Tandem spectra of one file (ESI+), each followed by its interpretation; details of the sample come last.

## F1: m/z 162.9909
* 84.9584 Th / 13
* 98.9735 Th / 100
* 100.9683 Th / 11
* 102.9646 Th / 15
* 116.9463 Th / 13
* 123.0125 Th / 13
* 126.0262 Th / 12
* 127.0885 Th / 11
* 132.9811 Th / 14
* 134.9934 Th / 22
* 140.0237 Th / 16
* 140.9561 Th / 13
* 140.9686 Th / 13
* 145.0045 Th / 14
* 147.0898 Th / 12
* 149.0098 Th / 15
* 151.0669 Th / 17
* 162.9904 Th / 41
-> Reads as inorganic or metal-containing ion. This scan alone may not settle the call. tR 2.7 min.

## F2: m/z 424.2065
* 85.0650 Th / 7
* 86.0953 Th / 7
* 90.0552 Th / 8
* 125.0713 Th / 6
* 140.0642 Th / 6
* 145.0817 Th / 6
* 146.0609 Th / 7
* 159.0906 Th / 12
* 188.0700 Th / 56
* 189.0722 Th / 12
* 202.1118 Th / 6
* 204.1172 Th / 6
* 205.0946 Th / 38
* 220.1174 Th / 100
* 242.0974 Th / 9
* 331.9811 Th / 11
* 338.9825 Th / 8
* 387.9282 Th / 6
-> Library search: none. Formula: undetermined. Small ions: 125.0713 C6H9N2O+, 90.0552 C3H8NO2+, 86.0953 C5H12N+. tR 2.7 min.

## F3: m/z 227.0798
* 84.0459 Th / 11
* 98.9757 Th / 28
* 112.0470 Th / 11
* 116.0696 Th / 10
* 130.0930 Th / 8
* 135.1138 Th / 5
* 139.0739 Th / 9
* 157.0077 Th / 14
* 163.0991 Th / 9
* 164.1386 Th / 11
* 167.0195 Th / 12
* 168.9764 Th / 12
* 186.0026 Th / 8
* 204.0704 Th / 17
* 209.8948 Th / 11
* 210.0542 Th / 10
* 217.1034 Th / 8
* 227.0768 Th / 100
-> Tentative composition C11H12N2NaO2+. This ion alone may not settle the call. tR 2.8 min.

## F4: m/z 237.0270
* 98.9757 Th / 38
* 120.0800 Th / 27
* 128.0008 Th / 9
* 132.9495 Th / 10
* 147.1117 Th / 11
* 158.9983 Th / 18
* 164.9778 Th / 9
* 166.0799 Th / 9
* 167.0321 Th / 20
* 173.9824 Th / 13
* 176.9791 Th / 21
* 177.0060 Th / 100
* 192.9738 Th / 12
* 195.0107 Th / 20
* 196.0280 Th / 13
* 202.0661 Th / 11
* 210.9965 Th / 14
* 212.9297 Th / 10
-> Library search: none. Formula: undetermined. Mass differences fit C2H4O2 to 177.0060. tR 2.8 min.

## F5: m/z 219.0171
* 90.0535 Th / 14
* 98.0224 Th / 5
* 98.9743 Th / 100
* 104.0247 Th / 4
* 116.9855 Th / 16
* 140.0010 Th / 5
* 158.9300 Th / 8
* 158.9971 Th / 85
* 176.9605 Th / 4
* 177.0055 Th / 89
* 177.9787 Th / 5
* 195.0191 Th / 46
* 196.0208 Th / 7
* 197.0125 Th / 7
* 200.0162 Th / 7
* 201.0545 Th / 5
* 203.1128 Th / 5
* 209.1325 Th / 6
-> Reads as metal adduct ion. tR 2.9 min.

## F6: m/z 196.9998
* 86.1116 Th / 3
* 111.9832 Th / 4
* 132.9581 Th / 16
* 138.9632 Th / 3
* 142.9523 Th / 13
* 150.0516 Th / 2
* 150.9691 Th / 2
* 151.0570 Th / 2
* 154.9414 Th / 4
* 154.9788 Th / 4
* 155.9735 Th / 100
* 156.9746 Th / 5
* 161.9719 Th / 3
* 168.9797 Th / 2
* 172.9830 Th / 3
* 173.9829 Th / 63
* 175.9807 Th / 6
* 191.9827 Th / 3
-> Reads as inorganic or metal-containing ion. tR 2.9 min.

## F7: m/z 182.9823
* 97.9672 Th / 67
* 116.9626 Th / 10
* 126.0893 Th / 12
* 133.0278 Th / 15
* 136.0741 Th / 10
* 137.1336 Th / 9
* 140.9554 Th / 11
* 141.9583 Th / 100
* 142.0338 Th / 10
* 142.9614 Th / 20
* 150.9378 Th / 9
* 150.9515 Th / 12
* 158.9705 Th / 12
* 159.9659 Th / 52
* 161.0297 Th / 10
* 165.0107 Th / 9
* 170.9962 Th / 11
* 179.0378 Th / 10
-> Reads as inorganic or metal-containing ion. This scan alone may not settle the call. tR 2.9 min.

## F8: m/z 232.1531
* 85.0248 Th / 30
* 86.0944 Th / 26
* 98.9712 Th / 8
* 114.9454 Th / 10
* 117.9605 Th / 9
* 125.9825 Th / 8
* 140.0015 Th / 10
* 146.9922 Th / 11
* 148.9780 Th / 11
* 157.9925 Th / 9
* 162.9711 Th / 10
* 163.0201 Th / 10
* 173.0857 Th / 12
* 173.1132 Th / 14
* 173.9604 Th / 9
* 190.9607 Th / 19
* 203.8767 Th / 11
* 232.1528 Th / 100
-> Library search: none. Formula: undetermined. Mass differences fit C6H10O4 to 86.0944. Small ions: 86.0944 C5H12N+. Often a marker: 86.0944 (leucine or isoleucine immonium); isomers are possible. tR 3.0 min.

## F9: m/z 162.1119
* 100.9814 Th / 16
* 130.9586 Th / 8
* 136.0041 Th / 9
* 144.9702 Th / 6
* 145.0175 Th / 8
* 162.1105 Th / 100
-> Tentative composition C7H16NO3+. tR 3.0 min.

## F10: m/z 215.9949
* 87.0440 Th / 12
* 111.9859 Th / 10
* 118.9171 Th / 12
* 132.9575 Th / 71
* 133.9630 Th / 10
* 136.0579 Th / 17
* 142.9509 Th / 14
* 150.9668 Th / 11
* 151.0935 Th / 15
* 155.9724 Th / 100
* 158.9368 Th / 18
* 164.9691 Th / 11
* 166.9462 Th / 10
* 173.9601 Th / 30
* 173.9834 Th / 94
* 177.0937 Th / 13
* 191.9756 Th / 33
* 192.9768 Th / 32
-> Reads as inorganic or metal-containing ion. This scan alone may not settle the call. tR 3.0 min.

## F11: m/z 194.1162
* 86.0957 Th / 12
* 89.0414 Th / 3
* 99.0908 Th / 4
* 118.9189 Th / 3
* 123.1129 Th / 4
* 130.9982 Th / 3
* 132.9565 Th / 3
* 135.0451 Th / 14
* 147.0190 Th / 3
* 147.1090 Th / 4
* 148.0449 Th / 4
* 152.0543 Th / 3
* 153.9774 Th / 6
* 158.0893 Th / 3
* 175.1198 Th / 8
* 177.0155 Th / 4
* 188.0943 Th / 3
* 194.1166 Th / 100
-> Tentative composition C11H16NO2+. This scan alone may not settle the call. tR 3.0 min.

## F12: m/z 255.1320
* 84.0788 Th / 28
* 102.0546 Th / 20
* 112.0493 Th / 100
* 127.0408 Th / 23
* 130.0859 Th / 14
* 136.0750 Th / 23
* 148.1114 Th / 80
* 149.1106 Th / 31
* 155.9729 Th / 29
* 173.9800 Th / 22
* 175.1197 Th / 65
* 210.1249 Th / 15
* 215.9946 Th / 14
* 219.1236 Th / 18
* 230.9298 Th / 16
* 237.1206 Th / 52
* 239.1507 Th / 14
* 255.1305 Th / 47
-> Tentative composition C12H19N2O4+. This scan alone may not settle the call. tR 3.1 min.

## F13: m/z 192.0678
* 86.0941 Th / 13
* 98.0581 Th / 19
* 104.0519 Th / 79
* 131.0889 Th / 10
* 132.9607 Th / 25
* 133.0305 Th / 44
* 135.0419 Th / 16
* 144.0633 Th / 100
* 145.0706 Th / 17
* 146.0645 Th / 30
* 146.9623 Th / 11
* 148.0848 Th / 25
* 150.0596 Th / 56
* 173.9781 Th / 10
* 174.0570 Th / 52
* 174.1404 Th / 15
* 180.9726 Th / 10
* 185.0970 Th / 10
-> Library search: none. Formula: undetermined. Mass differences fit H2O to 174.0570, CH4S to 144.0633. tR 3.1 min.

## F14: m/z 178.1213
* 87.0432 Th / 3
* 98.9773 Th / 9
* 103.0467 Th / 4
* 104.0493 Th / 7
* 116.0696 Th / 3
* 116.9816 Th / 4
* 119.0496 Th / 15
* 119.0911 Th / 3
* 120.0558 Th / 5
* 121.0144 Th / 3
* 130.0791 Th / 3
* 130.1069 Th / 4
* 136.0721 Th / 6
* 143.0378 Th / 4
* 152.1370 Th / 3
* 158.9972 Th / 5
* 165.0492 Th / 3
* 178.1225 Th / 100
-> Tentative composition C11H16NO+. This scan alone may not settle the call. tR 3.2 min.

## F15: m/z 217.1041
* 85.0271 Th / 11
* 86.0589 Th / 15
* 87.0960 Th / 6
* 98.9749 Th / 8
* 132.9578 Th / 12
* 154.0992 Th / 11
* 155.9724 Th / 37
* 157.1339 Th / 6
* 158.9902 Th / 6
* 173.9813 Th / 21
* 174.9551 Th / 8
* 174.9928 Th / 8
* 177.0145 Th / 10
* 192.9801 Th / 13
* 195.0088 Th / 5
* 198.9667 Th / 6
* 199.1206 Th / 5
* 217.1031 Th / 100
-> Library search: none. Formula: undetermined. Small ions: 86.0589 C4H8NO+. tR 3.2 min.

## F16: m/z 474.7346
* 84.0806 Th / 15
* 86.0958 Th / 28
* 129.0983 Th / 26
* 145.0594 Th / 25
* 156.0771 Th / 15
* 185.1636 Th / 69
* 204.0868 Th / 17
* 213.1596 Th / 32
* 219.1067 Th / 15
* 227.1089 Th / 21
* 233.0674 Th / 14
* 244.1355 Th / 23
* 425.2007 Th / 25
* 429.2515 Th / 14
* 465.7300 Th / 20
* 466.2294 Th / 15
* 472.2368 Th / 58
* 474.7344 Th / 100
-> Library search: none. Formula: undetermined. Small ions: 86.0958 C5H12N+, 84.0806 C5H10N+. Often a marker: 86.0958 (leucine or isoleucine immonium), 84.0806 (lysine or pipecolate immonium); isomers are possible. tR 3.2 min.

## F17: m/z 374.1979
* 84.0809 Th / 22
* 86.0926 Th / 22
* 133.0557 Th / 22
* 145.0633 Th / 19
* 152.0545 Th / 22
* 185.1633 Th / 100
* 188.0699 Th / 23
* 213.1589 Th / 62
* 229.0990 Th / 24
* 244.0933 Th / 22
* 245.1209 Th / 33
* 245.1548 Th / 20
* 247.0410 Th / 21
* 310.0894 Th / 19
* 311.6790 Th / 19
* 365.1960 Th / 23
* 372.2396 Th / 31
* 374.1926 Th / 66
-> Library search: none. Formula: undetermined. Mass differences fit C5H7NO3 to 245.1548. Small ions: 84.0809 C5H10N+. Often a marker: 84.0809 (lysine or pipecolate immonium); isomers are possible. tR 3.2 min.

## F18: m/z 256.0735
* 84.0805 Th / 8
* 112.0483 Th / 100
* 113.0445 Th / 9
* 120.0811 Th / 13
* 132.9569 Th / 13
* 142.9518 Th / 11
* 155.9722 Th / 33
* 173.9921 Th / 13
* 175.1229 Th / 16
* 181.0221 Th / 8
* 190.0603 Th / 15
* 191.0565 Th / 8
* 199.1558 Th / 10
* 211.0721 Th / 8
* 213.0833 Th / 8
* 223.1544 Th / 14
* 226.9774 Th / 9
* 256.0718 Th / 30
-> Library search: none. Formula: undetermined. Small ions: 112.0483 C4H6N3O+, 84.0805 C5H10N+. tR 3.2 min.

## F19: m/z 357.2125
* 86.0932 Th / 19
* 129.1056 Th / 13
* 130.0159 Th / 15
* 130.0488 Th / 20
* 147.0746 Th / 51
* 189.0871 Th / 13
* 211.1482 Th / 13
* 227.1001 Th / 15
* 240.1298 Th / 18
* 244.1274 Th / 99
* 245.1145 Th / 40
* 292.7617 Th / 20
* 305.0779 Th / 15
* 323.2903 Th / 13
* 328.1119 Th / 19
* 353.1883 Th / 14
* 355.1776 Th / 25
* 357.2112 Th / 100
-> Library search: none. Formula: undetermined. Small ions: 147.0746 C5H11N2O3+. tR 3.2 min.

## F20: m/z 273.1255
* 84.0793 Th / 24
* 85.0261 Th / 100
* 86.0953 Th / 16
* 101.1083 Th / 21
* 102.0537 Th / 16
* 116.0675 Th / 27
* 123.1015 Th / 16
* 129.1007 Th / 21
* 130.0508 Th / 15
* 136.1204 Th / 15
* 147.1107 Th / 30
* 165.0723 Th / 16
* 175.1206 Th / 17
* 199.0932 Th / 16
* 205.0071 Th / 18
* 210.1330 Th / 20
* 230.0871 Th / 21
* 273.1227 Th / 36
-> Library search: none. Formula: undetermined. Small ions: 147.1107 C6H15N2O2+, 102.0537 C4H8NO2+, 86.0953 C5H12N+, 84.0793 C5H10N+. Often a marker: 86.0953 (leucine or isoleucine immonium), 84.0793 (lysine or pipecolate immonium); isomers are possible. tR 3.2 min.

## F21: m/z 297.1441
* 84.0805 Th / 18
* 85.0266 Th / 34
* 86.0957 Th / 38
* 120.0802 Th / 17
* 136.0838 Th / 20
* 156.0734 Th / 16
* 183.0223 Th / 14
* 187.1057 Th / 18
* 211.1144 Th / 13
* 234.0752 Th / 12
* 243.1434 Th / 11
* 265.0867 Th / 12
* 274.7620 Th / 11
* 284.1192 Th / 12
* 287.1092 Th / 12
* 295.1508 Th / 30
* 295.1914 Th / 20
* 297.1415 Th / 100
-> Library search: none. Formula: undetermined. Small ions: 120.0802 C8H10N+, 86.0957 C5H12N+, 84.0805 C5H10N+. Often a marker: 120.0802 (phenylalanine immonium), 86.0957 (leucine or isoleucine immonium), 84.0805 (lysine or pipecolate immonium); isomers are possible. tR 3.2 min.

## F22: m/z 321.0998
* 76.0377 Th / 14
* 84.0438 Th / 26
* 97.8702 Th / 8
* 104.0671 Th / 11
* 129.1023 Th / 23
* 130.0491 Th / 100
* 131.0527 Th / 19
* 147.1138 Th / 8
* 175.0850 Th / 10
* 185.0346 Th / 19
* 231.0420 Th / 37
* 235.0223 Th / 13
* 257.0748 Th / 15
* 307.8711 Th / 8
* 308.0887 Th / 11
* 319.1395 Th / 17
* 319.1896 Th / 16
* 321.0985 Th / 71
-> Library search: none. Formula: undetermined. Small ions: 130.0491 C5H8NO3+, 129.1023 C6H13N2O+, 84.0438 C4H6NO+, 76.0377 C2H6NO2+. Often a marker: 84.0438 (glutamate or glutamine fragment); isomers are possible. tR 3.2 min.

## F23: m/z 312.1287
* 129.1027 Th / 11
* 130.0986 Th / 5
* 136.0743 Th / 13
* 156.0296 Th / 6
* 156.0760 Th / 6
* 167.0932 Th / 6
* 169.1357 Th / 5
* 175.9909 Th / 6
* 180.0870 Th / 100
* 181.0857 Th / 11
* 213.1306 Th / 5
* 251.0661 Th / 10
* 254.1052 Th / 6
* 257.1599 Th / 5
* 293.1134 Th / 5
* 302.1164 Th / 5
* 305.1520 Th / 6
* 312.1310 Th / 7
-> Likely formula C12H17N5O5 ([M+H]+, ion C12H18N5O5+). Class: Purine nucleosides. tR 3.2 min.
Fragment ions: m/z 312.1310 precursor | m/z 251.0661 C11H11N2O5+ loss of CH7N3 | m/z 180.0870 C7H10N5O+ | m/z 156.0760 C6H10N3O2+ | m/z 136.0743 C8H10NO+ | m/z 129.1027 C6H13N2O+
Ranked candidates for C12H17N5O5 [M+H]+: 30% N2,N2-Dimethylguanosine, CN(C)c1nc2c(ncn2C2OC(CO)C(O)C2O)c(=O)[nH]1 | 3% OCCNc1ncnc2c1ncn2C1OC(CO)C(O)C1O | 67% none of these

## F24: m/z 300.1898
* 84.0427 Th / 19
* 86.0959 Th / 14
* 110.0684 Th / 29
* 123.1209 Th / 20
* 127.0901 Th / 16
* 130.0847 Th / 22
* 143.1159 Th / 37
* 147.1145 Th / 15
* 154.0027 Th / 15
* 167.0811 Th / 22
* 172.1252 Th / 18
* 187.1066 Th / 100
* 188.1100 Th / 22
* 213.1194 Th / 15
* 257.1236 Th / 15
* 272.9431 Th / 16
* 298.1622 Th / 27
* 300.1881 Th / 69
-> Tentative composition C14H26N3O4+. This scan alone may not settle the call. tR 3.3 min.

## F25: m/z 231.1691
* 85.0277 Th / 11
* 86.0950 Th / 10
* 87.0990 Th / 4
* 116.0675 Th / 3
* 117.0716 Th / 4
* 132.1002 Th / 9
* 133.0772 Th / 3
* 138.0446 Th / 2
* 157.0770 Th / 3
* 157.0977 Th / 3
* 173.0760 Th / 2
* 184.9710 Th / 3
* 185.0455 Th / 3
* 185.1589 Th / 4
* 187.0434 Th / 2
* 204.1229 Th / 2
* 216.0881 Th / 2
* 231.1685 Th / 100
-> Tentative composition C11H23N2O3+. tR 3.3 min.

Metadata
Sample origin: Mus musculus
Instrument: Bruker impact HD (Q-TOF)
Study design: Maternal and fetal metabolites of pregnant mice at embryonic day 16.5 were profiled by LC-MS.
Time: embryonic day 16.5
Dataset: Maternal and fetal metabolites GF/SPF E16.5 (mouse)
Tags: Fetomaternal, Germ-Free, Pregnancy, Microbiome
Accession: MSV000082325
